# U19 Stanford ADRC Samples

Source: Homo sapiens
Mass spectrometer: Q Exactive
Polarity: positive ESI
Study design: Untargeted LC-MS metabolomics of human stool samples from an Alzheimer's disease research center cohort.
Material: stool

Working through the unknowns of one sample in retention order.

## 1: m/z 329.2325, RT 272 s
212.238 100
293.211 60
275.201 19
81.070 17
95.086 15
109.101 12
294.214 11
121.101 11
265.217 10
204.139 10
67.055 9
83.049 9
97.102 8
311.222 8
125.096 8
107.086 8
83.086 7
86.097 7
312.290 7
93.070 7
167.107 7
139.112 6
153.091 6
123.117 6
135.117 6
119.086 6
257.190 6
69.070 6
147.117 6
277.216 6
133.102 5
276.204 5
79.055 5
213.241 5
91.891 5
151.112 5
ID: Ion formula C18H33O5+; adduct and structure open.
Peak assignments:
  m/z 311.222 C18H31O4+
  m/z 293.211 C18H29O3+
  m/z 275.201 C18H27O2+
  m/z 265.217 C17H29O2+
  m/z 257.190 C18H25O+
  m/z 167.107 C10H15O2+
  m/z 153.091 C9H13O2+
  m/z 151.112 C10H15O+
  m/z 147.117 C11H15+
  m/z 139.112 C9H15O+
  m/z 135.117 C10H15+
  m/z 133.102 C10H13+
  m/z 125.096 C8H13O+
  m/z 123.117 C9H15+
  m/z 121.101 C9H13+
  m/z 119.086 C9H11+
  m/z 109.101 C8H13+
  m/z 107.086 C8H11+
  m/z 97.102 C7H13+
  m/z 95.086 C7H11+
  m/z 93.070 C7H9+
  m/z 83.086 C6H11+
  m/z 83.049 C5H7O+
  m/z 81.070 C6H9+
  m/z 79.055 C6H7+
  m/z 69.070 C5H9+
  m/z 67.055 C5H7+

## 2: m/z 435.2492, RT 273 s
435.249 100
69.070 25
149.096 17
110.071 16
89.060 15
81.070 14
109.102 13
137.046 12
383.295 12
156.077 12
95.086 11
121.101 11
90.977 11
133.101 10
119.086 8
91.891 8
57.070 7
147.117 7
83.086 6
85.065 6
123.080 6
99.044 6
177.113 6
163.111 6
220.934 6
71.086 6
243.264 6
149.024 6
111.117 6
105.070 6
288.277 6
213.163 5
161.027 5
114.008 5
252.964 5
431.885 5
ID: Low-mass fragments fit 156.077 C6H10N3O2+, 149.096 C10H13O+, 147.117 C11H15+, 137.046 C5H5N4O+, 133.101 C10H13+, 123.080 C8H11O+, 121.101 C9H13+, 119.086 C9H11+, 111.117 C8H15+, 110.071 C5H8N3+, 109.102 C8H13+, 105.070 C8H9+, 99.044 C5H7O2+, 95.086 C7H11+, 89.060 C4H9O2+, 85.065 C5H9O+, 83.086 C6H11+, 81.070 C6H9+, 71.086 C5H11+, 69.070 C5H9+, 57.070 C4H9+.

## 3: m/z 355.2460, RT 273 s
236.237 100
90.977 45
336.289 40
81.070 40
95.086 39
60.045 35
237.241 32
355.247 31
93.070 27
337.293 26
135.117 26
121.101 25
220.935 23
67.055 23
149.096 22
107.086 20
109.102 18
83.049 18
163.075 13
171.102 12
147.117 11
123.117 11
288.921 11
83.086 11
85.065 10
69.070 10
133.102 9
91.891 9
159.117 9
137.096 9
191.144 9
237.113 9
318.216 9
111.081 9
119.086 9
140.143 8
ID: Low-mass fragments fit 159.117 C12H15+, 149.096 C10H13O+, 147.117 C11H15+, 140.143 C9H18N+, 137.096 C9H13O+, 135.117 C10H15+, 133.102 C10H13+, 123.117 C9H15+, 121.101 C9H13+, 119.086 C9H11+, 111.081 C7H11O+, 109.102 C8H13+, 107.086 C8H11+, 95.086 C7H11+, 93.070 C7H9+, 85.065 C5H9O+, 83.086 C6H11+, 83.049 C5H7O+, 81.070 C6H9+, 69.070 C5H9+, 67.055 C5H7+, 60.045 C2H6NO+.

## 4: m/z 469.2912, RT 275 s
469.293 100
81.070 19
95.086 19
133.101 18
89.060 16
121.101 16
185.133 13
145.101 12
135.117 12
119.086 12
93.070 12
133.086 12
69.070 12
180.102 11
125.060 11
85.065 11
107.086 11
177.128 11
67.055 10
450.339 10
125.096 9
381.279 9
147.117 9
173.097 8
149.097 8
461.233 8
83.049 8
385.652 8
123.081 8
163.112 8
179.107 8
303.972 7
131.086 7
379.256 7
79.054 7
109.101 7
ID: Tentative composition C27H42NaO5+. Another ion of the same compound would help confirm this.
Peak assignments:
  m/z 469.293 C27H42NaO5+ precursor
  m/z 381.279 C26H37O2+
  m/z 185.133 C14H17+
  m/z 179.107 C11H15O2+
  m/z 177.128 C12H17O+
  m/z 173.097 C12H13O+
  m/z 163.112 C11H15O+
  m/z 149.097 C10H13O+
  m/z 147.117 C11H15+
  m/z 145.101 C11H13+
  m/z 135.117 C10H15+
  m/z 133.101 C10H13+
  m/z 131.086 C10H11+
  m/z 125.096 C8H13O+
  m/z 125.060 C7H9O2+
  m/z 123.081 C8H11O+
  m/z 121.101 C9H13+
  m/z 119.086 C9H11+
  m/z 109.101 C8H13+
  m/z 107.086 C8H11+
  m/z 95.086 C7H11+
  m/z 93.070 C7H9+
  m/z 85.065 C5H9O+
  m/z 83.049 C5H7O+
  m/z 81.070 C6H9+
  m/z 79.054 C6H7+
  m/z 69.070 C5H9+
  m/z 67.055 C5H7+

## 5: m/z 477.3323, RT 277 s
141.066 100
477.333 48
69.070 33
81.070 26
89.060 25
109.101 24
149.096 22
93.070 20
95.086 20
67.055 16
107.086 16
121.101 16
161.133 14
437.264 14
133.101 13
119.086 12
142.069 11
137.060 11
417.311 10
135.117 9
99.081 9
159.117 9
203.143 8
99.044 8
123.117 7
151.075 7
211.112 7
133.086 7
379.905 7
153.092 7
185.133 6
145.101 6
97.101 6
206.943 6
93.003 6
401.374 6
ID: Tentative composition C27H45N2O5+. This scan alone may not settle the call.
Peak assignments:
  m/z 477.333 C27H45N2O5+ precursor
  m/z 417.311 C25H41N2O3+
  m/z 211.112 C15H15O+
  m/z 203.143 C14H19O+
  m/z 185.133 C14H17+
  m/z 161.133 C12H17+
  m/z 159.117 C12H15+
  m/z 153.092 C9H13O2+
  m/z 151.075 C9H11O2+
  m/z 149.096 C10H13O+
  m/z 145.101 C11H13+
  m/z 141.066 C6H9N2O2+
  m/z 137.060 C8H9O2+
  m/z 135.117 C10H15+
  m/z 133.101 C10H13+
  m/z 123.117 C9H15+
  m/z 121.101 C9H13+
  m/z 119.086 C9H11+
  m/z 109.101 C8H13+
  m/z 107.086 C8H11+
  m/z 99.081 C6H11O+
  m/z 99.044 C5H7O2+
  m/z 97.101 C7H13+
  m/z 95.086 C7H11+
  m/z 93.070 C7H9+
  m/z 81.070 C6H9+
  m/z 69.070 C5H9+
  m/z 67.055 C5H7+

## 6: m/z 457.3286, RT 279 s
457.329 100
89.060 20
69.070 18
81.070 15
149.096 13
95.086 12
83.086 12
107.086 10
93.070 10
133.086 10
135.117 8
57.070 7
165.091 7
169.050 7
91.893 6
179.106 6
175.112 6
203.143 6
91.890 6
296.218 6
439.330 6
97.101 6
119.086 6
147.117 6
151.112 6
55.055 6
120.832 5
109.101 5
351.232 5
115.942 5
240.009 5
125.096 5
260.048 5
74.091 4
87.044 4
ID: Tentative composition C27H46NaO4+. This scan alone may not settle the call.
Ranked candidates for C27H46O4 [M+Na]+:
  Cc1c(C)c2c(c(C)c1O)CCC(C)(CCCC(C)CCCC(C)(O)CCC(C)O)O2 (in silico), p=0.09
  Cc1cc(O)cc2c1OC(C)(CCCC(C)CCCC(C)CCCC(CO)CO)CC2, p=0.04
  not listed, p=0.87
Peak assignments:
  m/z 457.329 C27H46NaO4+ precursor
  m/z 203.143 C14H19O+
  m/z 175.112 C12H15O+
  m/z 169.050 C8H9O4+
  m/z 165.091 C10H13O2+
  m/z 151.112 C10H15O+
  m/z 149.096 C10H13O+
  m/z 147.117 C11H15+
  m/z 135.117 C10H15+
  m/z 125.096 C8H13O+
  m/z 119.086 C9H11+
  m/z 109.101 C8H13+
  m/z 107.086 C8H11+
  m/z 97.101 C7H13+
  m/z 95.086 C7H11+
  m/z 93.070 C7H9+
  m/z 87.044 C4H7O2+
  m/z 83.086 C6H11+
  m/z 81.070 C6H9+
  m/z 69.070 C5H9+
  m/z 57.070 C4H9+
  m/z 55.055 C4H7+

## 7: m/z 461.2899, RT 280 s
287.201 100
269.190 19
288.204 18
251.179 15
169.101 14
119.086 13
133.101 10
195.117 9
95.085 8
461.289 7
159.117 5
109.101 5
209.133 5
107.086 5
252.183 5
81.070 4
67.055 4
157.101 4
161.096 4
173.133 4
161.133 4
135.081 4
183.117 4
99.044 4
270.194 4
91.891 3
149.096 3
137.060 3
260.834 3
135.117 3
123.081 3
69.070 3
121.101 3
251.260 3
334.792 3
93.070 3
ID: Likely formula C27H40O6 ([M+H]+, ion C27H41O6+). Likely class: Steroids and steroid derivatives.
Peak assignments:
  m/z 461.289 C27H41O6+ precursor
  m/z 287.201 C19H27O2+
  m/z 269.190 C19H25O+
  m/z 251.179 C19H23+
  m/z 209.133 C16H17+
  m/z 195.117 C15H15+
  m/z 173.133 C13H17+
  m/z 169.101 C13H13+
  m/z 161.096 C11H13O+
  m/z 159.117 C12H15+
  m/z 157.101 C12H13+
  m/z 133.101 C10H13+
  m/z 119.086 C9H11+
  m/z 109.101 C8H13+
  m/z 107.086 C8H11+
  m/z 95.085 C7H11+
  m/z 81.070 C6H9+
  m/z 67.055 C5H7+

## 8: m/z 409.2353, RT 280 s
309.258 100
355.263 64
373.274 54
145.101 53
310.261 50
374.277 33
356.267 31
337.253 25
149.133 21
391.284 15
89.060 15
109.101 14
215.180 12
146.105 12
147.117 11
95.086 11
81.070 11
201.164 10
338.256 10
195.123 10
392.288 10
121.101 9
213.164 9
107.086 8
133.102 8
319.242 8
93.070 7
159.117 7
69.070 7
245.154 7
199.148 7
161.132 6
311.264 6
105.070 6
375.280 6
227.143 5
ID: [M+Na]+ of C24H34O4; best candidate, uncertain: Bufalin, CC12CCC(O)CC1CCC1C2CCC2(C)C(c3ccc(=O)oc3)CCC12O.
Peak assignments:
  m/z 245.154 C16H21O2+
  m/z 227.143 C16H19O+
  m/z 215.180 C16H23+
  m/z 213.164 C16H21+
  m/z 201.164 C15H21+
  m/z 199.148 C15H19+
  m/z 161.132 C12H17+
  m/z 159.117 C12H15+
  m/z 149.133 C11H17+
  m/z 147.117 C11H15+
  m/z 145.101 C11H13+
  m/z 133.102 C10H13+
  m/z 121.101 C9H13+
  m/z 109.101 C8H13+
  m/z 107.086 C8H11+
  m/z 105.070 C8H9+
  m/z 95.086 C7H11+
  m/z 93.070 C7H9+
  m/z 81.070 C6H9+
  m/z 69.070 C5H9+
